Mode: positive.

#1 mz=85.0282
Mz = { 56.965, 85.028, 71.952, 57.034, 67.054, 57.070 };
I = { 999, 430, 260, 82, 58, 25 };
Likely formula C4H4O2 ([M+H]+, ion C4H5O2+). Much of the strong signal is not assigned to this ion. RT = 1.0 min

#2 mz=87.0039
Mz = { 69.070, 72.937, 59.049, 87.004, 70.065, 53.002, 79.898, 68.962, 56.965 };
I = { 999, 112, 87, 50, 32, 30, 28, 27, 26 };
No annotation. RT = 1.0 min

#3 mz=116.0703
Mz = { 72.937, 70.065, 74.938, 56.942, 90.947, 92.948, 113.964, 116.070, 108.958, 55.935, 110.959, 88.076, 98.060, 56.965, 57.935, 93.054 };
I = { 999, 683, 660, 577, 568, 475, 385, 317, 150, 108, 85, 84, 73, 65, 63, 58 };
Ion formula probably C5H10NO2+. Much of the strong signal is not assigned to this ion. RT = 1.1 min

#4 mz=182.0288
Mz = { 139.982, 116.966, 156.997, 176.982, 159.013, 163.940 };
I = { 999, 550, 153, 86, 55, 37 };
Reads as inorganic or metal-containing ion. RT = 1.2 min

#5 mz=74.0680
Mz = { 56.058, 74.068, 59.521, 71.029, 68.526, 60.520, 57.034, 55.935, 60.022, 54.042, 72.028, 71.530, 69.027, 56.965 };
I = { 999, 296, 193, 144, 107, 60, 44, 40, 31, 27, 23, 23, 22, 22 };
Ion formula C4H9O+; adduct and structure open. What was isolated is the M+1 isotope of that ion. RT = 1.2 min

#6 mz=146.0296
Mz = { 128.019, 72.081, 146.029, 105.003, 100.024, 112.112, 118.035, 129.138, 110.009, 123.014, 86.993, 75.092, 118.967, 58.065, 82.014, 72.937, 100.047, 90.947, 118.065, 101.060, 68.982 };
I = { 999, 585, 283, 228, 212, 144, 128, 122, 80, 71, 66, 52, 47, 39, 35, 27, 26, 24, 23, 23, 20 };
Reads as magnesium adduct ion (MgC3H8NO4+). RT = 1.2 min

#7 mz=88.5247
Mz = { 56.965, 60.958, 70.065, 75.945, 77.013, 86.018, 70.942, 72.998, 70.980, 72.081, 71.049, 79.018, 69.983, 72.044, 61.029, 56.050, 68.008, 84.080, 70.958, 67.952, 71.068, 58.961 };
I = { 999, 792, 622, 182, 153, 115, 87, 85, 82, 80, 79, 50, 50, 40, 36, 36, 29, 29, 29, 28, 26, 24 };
No confident match or formula. RT = 1.2 min

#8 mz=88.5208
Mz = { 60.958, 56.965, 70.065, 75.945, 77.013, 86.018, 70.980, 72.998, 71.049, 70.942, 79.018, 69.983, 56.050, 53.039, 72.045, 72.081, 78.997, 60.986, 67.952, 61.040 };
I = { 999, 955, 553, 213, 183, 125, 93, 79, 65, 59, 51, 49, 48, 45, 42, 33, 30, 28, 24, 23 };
No annotation. RT = 1.2 min

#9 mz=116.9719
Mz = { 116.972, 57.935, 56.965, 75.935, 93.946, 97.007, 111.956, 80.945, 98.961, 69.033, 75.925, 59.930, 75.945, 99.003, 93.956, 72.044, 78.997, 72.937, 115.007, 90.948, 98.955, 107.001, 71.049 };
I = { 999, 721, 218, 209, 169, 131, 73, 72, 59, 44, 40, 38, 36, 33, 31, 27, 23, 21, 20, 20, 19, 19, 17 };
Reads as inorganic or metal-containing ion. RT = 1.2 min

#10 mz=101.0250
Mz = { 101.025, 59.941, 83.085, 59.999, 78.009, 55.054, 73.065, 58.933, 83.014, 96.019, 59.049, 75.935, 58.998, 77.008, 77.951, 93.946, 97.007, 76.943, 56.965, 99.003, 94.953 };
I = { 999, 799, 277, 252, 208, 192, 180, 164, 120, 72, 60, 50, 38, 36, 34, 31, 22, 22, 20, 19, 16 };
Precursor loses H2O to 83.014. RT = 1.2 min

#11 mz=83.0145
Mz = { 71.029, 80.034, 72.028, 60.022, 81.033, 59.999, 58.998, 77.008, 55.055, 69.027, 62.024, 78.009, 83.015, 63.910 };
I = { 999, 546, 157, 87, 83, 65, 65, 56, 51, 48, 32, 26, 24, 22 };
No confident match or formula. RT = 1.2 min

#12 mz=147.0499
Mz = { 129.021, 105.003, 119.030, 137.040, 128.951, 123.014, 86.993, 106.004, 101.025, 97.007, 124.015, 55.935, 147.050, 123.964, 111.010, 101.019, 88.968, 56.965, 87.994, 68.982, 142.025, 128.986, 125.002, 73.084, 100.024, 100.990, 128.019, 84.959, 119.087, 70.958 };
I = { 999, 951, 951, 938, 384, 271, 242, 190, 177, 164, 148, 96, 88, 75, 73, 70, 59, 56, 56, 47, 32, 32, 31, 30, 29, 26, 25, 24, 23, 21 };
Reads as magnesium adduct ion (MgC4H11O4+). RT = 1.2 min

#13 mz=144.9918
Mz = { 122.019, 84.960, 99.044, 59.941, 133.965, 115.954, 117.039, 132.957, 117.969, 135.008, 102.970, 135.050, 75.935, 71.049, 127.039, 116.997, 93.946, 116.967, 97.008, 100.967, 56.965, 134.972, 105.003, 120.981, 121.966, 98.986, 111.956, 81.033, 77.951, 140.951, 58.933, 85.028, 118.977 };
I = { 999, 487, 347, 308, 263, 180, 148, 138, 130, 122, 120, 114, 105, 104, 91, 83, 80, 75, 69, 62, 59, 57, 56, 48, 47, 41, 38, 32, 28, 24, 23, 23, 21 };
Unassigned. RT = 1.2 min

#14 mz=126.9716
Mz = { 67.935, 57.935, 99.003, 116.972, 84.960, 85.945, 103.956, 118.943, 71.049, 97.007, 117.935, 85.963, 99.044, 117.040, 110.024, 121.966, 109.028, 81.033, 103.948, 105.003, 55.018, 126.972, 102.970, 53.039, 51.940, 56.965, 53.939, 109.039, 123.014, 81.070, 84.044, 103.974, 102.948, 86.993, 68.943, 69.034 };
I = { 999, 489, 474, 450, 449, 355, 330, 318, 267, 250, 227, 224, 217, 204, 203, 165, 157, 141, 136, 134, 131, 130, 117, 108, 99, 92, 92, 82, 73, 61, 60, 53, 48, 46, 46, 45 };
Reads as chromium adduct ion (CrC2H5NO2+). A better scan would help confirm this. RT = 1.2 min

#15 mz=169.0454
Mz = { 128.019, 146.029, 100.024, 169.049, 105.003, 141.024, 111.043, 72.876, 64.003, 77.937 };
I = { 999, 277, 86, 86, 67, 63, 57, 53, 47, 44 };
Reads as magnesium adduct ion (MgC5H9N2O3+). RT = 1.2 min

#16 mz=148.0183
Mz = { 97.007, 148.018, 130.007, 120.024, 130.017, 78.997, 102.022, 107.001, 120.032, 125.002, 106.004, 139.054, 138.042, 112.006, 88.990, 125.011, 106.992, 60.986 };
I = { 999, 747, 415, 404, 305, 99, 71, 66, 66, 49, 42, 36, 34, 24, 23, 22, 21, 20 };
Precursor loses H2O to 130.007, CO to 120.024. RT = 1.3 min

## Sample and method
Species: Homo sapiens
Treatment: smokers
Material: urine
Method: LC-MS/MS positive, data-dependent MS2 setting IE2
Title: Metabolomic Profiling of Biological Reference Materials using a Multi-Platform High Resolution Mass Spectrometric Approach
Keywords: Metabolomics, Biofluid
MassIVE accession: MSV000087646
